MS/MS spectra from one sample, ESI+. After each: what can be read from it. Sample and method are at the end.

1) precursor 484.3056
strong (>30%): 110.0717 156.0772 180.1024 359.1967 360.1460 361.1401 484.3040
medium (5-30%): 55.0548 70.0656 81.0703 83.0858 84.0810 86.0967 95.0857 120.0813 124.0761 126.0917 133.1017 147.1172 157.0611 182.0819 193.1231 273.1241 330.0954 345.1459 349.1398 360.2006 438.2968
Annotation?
By mass alone: 156.0772 C6H10N3O2+, 126.0917 C7H12NO+, 110.0717 C5H8N3+. Formula: undetermined. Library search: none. Elutes at 197 s.

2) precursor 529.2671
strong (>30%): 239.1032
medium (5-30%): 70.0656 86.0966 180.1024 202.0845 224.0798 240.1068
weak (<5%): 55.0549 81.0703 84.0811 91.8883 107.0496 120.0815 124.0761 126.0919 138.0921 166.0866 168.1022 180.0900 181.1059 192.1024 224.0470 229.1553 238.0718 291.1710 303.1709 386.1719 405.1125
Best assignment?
By mass alone: 86.0966 C5H12N+, 70.0656 C4H8N+. Ranked ion formulas (unconfirmed): C27H37N4O7+ 0.13. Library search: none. Elutes at 199 s.

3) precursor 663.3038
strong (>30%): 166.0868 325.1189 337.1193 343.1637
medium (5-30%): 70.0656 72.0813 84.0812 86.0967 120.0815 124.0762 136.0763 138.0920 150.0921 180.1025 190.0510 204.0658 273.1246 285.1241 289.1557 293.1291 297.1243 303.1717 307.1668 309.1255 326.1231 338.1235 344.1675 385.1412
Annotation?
C35H43N4O9+; most likely C35H42N4O9 as [M+H]+. No structure assigned. Confidence 0.71. Elutes at 201 s.
Structure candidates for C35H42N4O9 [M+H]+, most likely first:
COC(=O)C1C(=O)c2c([nH]c(Cc3[nH]c(C=O)c(C)c3CCO)c2C)C1c1[nH]c(CC2NC(=O)C(CCO)=C2C)c(C)c1CCC(=O)O (in silico): 13%
CC(=O)CCc1c(C2c3[nH]c(Cc4[nH]c(C=O)c(C)c4CCO)c(C)c3C(=O)C2C(=O)O)[nH]c(CC2NC(=O)C(C(O)CO)=C2C)c1C: 3%
none of these: 84%

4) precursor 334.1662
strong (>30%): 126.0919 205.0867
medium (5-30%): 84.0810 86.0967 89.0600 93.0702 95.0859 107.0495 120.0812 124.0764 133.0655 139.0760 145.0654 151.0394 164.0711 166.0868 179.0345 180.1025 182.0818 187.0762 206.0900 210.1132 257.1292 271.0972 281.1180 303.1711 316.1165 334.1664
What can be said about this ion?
C18H24NO5+; most likely C18H23NO5 as [M+H]+. No structure assigned. Confidence 0.74. Elutes at 176 s.

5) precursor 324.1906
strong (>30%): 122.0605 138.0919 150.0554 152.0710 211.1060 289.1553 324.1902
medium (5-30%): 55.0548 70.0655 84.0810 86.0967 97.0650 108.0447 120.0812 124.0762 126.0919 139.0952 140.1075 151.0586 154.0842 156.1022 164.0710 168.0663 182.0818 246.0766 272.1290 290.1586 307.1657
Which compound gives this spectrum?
C14H27N3NaO4+; most likely C14H27N3O4 as [M+Na]+. No structure assigned. Confidence 0.89. Elutes at 158 s.

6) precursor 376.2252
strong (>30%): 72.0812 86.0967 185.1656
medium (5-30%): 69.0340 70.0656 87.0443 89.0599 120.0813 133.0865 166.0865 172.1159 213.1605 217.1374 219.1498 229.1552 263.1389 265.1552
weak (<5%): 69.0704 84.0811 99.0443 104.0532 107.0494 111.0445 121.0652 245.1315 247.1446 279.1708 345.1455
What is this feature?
Ion formula probably C20H30N3O4+. Confidence 0.69. Elutes at 170 s.

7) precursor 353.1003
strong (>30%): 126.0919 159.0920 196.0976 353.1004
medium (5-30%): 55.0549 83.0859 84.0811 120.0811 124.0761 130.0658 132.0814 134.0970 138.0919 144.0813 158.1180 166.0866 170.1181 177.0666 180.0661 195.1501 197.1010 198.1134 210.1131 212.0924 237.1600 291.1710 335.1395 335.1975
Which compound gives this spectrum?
By mass alone: 159.0920 C10H11N2+, 134.0970 C9H12N+, 126.0919 C7H12NO+. Formula: undetermined. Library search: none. Elutes at 180 s.

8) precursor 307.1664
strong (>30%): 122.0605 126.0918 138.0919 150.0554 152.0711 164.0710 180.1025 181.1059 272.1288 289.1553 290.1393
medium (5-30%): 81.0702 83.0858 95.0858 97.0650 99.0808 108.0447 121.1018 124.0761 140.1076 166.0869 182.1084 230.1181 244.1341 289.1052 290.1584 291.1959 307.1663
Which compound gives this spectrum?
Neutral losses: NH3 to 290.1393, H2O to 289.1553, H2O + NH3 to 272.1288. Ion formula probably C16H23N2O4+. Confidence 0.81. Elutes at 194 s.

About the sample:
Sample origin: Homo sapiens
Instrument: Q Exactive
This injection: treatment: omnivore diet; material: feces; material form: lyophilized; extract: methanol-water (1:1); method: Q Exactive, C18 reverse phase, positive mode
Title: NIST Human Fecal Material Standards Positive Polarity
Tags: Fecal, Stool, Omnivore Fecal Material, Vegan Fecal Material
